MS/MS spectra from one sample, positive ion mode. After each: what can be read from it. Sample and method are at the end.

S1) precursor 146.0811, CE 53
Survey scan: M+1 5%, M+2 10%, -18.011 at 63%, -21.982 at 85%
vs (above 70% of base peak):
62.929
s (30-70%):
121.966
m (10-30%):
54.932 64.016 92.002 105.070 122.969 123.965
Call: Tentative composition C6H12NO3+. The call may need more than this one scan. Much of the strong signal is not assigned to this ion. Eluted at 30.8 min.

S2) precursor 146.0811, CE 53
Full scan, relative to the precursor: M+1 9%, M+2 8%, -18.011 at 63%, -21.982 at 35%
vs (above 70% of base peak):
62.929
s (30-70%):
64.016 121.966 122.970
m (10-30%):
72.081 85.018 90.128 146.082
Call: Ion C6H12NO3+, likely [M+H]+ of C6H11NO3; structure open. Much of the strong signal is not assigned to this ion. Eluted at 27.5 min.

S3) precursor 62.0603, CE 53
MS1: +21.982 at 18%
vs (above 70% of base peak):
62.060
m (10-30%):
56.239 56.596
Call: Composition C2H8NO+; not identified further. May be an in-source fragment. Eluted at 23.7 min.

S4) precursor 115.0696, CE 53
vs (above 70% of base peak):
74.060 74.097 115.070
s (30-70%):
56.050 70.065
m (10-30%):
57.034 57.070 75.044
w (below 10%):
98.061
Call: Composition C4H8N3O+; not identified further. What was isolated is the M+1 isotope of that ion. Eluted at 20.1 min.

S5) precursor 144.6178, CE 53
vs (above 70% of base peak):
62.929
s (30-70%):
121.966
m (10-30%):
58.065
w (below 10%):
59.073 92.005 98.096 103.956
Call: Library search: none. No confident formula. The spectrum may be mixed. Eluted at 18.1 min.

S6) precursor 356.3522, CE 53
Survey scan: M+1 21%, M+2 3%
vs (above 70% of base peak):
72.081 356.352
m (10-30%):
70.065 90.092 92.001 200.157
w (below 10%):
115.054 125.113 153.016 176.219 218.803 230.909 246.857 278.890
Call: Ion C22H46NO2+, likely [M+H]+ of C22H45NO2; structure open. Likely class: Fatty Acyls. A better scan would help confirm this. Confidence 0.93. Eluted at 20.6 min.
Possible structures for C22H45NO2 [M+H]+ (probability): 2-(dimethylamino)ethyl octadecanoate, CCCCCCCCCCCCCCCCCC(=O)OCCN(C)C: 0.26; 1-(dimethylamino)ethyl octadecanoate, CCCCCCCCCCCCCCCCCC(=O)OC(C)N(C)C: 0.04; not listed: 0.70
Fragment ions: 356.352 = precursor; 90.092 = C4H12NO+; 72.081 = C4H10N+; 70.065 = C4H8N+

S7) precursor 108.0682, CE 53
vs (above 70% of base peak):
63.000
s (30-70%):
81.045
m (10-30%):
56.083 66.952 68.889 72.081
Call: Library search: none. No confident formula. Fragments with one fitting formula: 81.045 C4H5N2+. The spectrum may be mixed. Eluted at 17.7 min.

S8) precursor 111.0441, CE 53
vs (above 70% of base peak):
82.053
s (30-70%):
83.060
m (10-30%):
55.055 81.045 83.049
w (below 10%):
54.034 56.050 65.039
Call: Tentative composition C6H7O2+. Much of the strong signal is not assigned to this ion. The spectrum may be mixed. Eluted at 18.7 min.

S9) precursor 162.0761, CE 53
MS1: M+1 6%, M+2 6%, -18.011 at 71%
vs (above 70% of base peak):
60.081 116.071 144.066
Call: Ion C6H12NO4+, likely [M+H]+ of C6H11NO4; structure open. Confidence 0.74. Eluted at 18.4 min.
Possible structures for C6H11NO4 [M+H]+ (probability): 2-Amino-3-methylpentanedioic acid, CC(CC(=O)O)C(N)C(=O)O: 0.26; Aminoadipate, NC(CCCC(=O)O)C(=O)O: 0.04; not listed: 0.70
Fragment ions: 144.066 = C6H10NO3+; 116.071 = C5H10NO2+; 60.081 = C3H10N+

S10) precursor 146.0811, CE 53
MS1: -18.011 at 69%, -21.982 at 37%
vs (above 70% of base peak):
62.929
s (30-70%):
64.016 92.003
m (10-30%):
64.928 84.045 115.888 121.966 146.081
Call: Composition C6H12NO3+; not identified further. This ion alone may not settle the call. Much of the strong signal is not assigned to this ion. Eluted at 27.9 min.

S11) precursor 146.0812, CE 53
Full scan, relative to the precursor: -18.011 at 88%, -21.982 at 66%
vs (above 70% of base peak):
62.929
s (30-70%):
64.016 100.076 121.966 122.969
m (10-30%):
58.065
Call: Ion C6H12NO3+, likely [M+H]+ of C6H11NO3; structure open. Much of the strong signal is not assigned to this ion. Eluted at 29.5 min.

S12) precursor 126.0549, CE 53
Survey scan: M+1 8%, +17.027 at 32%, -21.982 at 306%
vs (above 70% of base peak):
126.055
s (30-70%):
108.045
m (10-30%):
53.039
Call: Composition C6H8NO2+; not identified further. A better scan would help confirm this. Confidence 0.96. Eluted at 27.1 min.
Possible structures for C6H7NO2 [M+H]+ (probability): aminohydroquinone, Nc1cc(O)ccc1O: 0.10; 4-Aminocatechol, Nc1ccc(O)c(O)c1: 0.09; not listed: 0.81
Fragment ions: 126.055 = precursor; 108.045 = C6H6NO+; 53.039 = C4H5+

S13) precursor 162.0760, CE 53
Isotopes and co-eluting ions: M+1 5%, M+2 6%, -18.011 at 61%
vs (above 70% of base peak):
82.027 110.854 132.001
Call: Composition C6H12NO4+; not identified further. Eluted at 21.9 min.

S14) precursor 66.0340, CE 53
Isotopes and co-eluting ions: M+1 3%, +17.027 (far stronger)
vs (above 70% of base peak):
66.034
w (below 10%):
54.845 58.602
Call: Tentative composition C4H4N+. This ion alone may not settle the call. Eluted at 24.3 min.

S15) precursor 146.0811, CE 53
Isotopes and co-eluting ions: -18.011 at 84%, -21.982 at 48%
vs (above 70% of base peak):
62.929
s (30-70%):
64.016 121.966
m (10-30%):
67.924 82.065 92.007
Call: Tentative composition C6H12NO3+. Much of the strong signal is not assigned to this ion. Eluted at 28.8 min.

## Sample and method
Species: Mus musculus
MS platform: Thermo Q Exactive Orbitrap
Sample metadata: treatment: vehicle (saline); material: duodenum intestinal content; time: 4 h after injection; chromatography: HILIC; Merck SeQuant ZIC-HILIC (150 x 2.1 mm, 5 µm); sample source: Intestinal content; treatment group: Vehicle
Data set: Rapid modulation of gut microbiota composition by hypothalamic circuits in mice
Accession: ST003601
